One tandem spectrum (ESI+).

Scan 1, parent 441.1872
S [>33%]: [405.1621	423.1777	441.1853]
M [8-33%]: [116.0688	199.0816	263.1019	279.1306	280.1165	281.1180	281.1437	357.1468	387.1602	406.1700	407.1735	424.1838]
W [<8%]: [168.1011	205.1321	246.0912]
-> Ion formula probably C20H29N2O9+. Confidence 0.58. Retention 1.9 min.
Annotated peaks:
168.1011 = C9H14NO2+
199.0816 = C6H15O7+
205.1321 = C12H17N2O+
246.0912 = C17H12NO+
263.1019 = C13H15N2O4+
280.1165 = C14H18NO5+
405.1621 = C20H25N2O7+
406.1700 = C20H26N2O7+•
423.1777 = C20H27N2O8+
441.1853 = C20H29N2O9+ precursor

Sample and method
Species: Homo sapiens
Instrument: maXis
Study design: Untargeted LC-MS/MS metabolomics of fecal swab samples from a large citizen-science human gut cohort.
Material: feces
Clinical group: unhealthy (not otherwise specified)
Extract: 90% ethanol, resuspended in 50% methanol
Project: AmericanGut3K dataset
Keywords: Fecal
MassIVE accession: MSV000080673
